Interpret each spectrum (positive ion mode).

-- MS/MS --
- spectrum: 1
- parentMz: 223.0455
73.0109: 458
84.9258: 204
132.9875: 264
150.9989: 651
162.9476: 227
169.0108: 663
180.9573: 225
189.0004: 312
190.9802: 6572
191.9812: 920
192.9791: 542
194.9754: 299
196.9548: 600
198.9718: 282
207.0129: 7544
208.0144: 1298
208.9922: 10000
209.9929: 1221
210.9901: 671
Likely inorganic or metal-containing ion. A better scan would help confirm this. Eluted at 4.6 min.

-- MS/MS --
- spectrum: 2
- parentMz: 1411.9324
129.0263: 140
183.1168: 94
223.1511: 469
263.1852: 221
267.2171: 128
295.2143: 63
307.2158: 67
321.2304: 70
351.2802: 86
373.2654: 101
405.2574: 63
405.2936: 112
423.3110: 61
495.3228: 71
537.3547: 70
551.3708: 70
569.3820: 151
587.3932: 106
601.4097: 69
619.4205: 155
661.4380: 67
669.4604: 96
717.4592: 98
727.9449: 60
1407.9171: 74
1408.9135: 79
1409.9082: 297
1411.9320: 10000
Best ion formula, uncertain: C78H132NaO20+. A better scan would help confirm this. Eluted at 7.0 min.

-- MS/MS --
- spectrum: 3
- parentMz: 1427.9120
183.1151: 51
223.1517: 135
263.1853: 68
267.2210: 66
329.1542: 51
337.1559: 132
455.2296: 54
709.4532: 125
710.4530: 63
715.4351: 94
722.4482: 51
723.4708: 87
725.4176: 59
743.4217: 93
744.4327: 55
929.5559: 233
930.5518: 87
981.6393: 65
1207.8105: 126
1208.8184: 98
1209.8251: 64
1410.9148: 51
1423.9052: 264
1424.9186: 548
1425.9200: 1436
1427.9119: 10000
Best ion formula, uncertain: C76H124N8NaO16+. This ion alone may not settle the call. Eluted at 5.7 min.

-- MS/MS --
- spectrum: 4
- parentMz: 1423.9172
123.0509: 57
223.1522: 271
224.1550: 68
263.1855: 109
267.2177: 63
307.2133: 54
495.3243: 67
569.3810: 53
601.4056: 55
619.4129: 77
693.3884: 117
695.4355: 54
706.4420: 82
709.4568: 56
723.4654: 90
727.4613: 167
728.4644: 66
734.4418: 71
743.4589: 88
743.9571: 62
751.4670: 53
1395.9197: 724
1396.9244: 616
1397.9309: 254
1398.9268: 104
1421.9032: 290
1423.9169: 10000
Best ion formula, uncertain: C75H119N14O13+. A better scan would help confirm this. Eluted at 6.3 min.

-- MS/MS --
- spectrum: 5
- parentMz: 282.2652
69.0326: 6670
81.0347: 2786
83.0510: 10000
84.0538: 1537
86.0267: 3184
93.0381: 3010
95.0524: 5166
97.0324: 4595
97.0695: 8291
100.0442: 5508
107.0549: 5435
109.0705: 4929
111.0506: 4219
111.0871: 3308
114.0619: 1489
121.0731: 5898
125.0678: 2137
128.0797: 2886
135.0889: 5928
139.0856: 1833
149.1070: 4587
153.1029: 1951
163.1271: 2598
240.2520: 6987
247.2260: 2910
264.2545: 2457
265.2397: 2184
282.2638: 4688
Mass differences fit H2O + NH3 to 247.2260, C2H2O to 240.2520. Small ions: 81.0347 C5H5O+. Eluted at 6.6 min.

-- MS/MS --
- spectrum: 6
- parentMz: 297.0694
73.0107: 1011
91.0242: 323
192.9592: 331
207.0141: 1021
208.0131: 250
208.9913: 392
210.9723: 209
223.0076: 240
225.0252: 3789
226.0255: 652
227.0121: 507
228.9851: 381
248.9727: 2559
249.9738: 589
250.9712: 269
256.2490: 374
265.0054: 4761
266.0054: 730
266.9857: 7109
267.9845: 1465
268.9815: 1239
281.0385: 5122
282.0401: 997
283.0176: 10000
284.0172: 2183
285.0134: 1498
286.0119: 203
Likely metal adduct ion. Eluted at 6.4 min.

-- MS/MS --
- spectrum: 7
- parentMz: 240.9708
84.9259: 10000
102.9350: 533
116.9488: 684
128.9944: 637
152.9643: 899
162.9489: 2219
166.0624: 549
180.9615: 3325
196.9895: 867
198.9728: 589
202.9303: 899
Likely inorganic or metal-containing ion. Eluted at 1.6 min.

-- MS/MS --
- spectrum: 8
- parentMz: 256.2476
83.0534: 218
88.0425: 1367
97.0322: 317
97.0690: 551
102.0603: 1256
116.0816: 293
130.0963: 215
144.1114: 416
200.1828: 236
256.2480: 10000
Mass differences fit C4H8 to 200.1828. Eluted at 6.5 min.

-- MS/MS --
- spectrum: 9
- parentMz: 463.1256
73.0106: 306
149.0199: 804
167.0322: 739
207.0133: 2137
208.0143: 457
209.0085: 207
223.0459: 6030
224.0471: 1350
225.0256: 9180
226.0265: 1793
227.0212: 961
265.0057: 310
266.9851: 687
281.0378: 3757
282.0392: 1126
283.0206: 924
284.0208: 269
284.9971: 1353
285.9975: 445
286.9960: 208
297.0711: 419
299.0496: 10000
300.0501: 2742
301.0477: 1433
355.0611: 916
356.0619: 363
Best ion formula, uncertain: C22H23O11+. This ion alone may not settle the call. Eluted at 6.4 min.

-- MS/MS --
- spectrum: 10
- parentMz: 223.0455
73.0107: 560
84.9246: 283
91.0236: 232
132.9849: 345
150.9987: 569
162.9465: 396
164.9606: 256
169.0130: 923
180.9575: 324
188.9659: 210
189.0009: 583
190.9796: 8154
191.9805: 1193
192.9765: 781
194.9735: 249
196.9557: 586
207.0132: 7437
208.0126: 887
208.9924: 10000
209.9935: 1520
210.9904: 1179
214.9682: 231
Likely inorganic or metal-containing ion. A better scan would help confirm this. Eluted at 3.1 min.

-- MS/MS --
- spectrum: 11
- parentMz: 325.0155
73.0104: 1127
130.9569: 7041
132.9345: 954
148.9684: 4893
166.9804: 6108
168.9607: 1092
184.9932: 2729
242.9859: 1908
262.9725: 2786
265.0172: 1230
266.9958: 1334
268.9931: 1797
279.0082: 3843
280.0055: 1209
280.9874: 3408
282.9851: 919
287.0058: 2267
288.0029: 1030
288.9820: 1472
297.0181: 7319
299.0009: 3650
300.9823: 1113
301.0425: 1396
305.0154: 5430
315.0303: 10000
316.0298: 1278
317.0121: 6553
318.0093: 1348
Mass differences fit CO to 297.0181, CH2O2 to 279.0082. Eluted at 3.0 min.

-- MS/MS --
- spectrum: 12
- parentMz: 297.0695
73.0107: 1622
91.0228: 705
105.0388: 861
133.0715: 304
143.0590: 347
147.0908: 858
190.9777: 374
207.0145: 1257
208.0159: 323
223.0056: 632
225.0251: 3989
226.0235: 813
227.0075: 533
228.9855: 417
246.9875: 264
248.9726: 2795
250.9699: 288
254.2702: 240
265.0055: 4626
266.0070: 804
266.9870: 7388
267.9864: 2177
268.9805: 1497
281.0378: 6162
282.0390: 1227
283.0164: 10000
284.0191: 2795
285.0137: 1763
Likely metal adduct ion. Eluted at 5.6 min.

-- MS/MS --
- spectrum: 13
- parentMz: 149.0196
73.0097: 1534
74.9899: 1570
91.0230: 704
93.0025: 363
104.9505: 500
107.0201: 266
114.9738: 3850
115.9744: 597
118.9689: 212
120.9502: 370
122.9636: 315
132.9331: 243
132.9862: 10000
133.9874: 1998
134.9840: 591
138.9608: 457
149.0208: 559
Likely inorganic or metal-containing ion. Eluted at 0.6 min.

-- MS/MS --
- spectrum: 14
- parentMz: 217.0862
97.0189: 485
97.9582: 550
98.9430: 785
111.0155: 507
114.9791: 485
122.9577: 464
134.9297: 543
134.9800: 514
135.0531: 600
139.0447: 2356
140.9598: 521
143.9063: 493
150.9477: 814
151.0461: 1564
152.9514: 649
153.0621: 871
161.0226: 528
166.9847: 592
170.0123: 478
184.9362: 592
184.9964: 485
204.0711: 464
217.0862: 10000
Best ion formula, uncertain: C13H13O3+. A better scan would help confirm this. Eluted at 0.3 min.

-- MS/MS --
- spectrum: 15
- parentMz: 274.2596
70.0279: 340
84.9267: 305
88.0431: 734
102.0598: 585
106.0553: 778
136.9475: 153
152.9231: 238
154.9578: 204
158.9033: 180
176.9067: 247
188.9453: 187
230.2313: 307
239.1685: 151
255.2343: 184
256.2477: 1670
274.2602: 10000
Mass differences fit H2O to 256.2477. Small ions: 70.0279 C3H4NO+. Eluted at 3.7 min.

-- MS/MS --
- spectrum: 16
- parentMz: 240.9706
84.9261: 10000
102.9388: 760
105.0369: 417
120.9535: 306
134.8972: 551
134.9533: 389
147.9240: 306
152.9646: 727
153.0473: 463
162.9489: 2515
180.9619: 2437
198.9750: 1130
Likely inorganic or metal-containing ion. Eluted at 2.6 min.

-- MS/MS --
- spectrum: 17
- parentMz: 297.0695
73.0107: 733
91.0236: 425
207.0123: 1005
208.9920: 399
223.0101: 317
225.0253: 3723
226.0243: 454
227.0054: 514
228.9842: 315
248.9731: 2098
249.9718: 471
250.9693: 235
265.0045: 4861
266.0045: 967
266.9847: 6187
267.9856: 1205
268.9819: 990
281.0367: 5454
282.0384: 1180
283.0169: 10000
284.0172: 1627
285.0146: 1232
Likely metal adduct ion. Eluted at 4.6 min.

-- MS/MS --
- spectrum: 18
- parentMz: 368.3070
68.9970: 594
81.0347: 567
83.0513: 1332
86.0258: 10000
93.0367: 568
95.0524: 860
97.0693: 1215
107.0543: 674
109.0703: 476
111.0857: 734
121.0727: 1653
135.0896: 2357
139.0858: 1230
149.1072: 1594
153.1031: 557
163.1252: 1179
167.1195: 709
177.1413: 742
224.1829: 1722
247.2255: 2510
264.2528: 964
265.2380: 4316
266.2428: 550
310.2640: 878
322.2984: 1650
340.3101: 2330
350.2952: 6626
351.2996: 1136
Mass differences fit H2O to 350.2952, CO to 340.3101, CH2O2 to 322.2984. Small ions: 153.1031 C8H13N2O+, 81.0347 C5H5O+. Eluted at 7.0 min.

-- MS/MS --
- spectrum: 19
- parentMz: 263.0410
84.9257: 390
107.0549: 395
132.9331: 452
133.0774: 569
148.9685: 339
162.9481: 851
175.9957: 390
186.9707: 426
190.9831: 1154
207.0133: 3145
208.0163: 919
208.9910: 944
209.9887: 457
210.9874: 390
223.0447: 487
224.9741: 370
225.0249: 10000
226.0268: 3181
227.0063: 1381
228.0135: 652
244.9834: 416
Likely iron adduct ion: FeC9H19O3S+. Eluted at 3.0 min.

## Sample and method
Species: Rivulariaceae (cyanobacteria)
MS platform: maXis
Preparation in this study: Cyanobacteria extracts and SPE fractions; UltiMate 3000 UPLC, Kinetex 1.7 um C18 column (50x2.1 mm), maXis Impact HD Q-TOF, ESI.
Method: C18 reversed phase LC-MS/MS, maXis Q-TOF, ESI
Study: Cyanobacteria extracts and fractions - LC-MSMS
